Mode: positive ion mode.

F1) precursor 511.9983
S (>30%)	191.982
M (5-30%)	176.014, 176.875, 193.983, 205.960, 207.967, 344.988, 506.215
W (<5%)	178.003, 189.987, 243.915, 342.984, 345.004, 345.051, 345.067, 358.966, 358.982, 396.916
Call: Likely inorganic or metal-containing ion. (p = 0.65). Eluted at 304 s.

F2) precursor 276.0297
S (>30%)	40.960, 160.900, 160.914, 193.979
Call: Likely inorganic or metal-containing ion. (p = 0.65). Eluted at 305 s.

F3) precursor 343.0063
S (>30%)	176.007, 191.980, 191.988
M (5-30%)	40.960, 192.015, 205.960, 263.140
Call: Ranked ion formulas (unconfirmed): C10H8N4O8P+, score 0.30. Eluted at 305 s.

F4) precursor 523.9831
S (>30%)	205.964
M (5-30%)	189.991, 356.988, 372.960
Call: Likely inorganic or metal-containing ion. (p = 0.65). Eluted at 305 s.

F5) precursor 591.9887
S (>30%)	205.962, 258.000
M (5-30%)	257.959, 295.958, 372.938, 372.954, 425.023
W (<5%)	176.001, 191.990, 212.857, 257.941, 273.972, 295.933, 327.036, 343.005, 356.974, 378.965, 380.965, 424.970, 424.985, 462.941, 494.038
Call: Likely inorganic or metal-containing ion. (p = 0.65). Eluted at 305 s.

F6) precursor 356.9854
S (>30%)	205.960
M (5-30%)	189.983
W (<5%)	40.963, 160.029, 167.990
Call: Likely inorganic or metal-containing ion. (p = 0.65). Eluted at 306 s.

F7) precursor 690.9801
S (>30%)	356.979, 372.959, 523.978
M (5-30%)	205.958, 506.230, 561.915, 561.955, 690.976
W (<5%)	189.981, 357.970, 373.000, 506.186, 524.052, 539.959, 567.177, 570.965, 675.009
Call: Likely inorganic or metal-containing ion. (p = 0.65). Eluted at 306 s.

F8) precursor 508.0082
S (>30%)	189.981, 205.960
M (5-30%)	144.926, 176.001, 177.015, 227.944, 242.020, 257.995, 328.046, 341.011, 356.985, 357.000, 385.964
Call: Likely inorganic or metal-containing ion. (p = 0.80). Eluted at 306 s.

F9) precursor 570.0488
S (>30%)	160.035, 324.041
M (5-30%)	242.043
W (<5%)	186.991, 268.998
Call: Ranked ion formulas (unconfirmed): C15H23N3NaO15P2+, score 0.20. Eluted at 308 s.

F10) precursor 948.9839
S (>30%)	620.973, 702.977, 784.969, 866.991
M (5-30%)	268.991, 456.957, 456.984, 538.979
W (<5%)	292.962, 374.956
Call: Reads as salt cluster ion (C20H33O24Na11K+). (p = 0.79). Eluted at 314 s.

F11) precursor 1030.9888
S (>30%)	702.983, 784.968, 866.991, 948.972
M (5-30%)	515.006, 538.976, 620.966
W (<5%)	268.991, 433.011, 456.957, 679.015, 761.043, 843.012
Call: Reads as salt cluster ion (C23H37O23ClNa12K+). (p = 0.50). Eluted at 315 s.

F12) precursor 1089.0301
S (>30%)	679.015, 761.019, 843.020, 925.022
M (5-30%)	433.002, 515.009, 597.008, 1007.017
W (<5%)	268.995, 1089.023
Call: Reads as salt cluster ion (C26H39O26Na14+). (p = 0.90). Eluted at 315 s.

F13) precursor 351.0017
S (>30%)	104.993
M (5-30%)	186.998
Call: Reads as salt cluster ion (C8H12O8Na5+). (p = 0.93). Eluted at 316 s.

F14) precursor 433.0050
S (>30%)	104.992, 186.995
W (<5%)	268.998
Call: Reads as salt cluster ion (C10H15O10Na6+). (p = 0.87). Eluted at 316 s.

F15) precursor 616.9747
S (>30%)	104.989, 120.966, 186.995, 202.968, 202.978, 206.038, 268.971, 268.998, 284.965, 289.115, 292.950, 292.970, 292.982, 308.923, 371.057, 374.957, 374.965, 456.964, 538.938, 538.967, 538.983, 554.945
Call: Likely inorganic or metal-containing ion. (p = 0.65). Eluted at 324 s.

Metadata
Species: Homo sapiens
Acquired on: ABI Sciex 6600 TripleTOF
Study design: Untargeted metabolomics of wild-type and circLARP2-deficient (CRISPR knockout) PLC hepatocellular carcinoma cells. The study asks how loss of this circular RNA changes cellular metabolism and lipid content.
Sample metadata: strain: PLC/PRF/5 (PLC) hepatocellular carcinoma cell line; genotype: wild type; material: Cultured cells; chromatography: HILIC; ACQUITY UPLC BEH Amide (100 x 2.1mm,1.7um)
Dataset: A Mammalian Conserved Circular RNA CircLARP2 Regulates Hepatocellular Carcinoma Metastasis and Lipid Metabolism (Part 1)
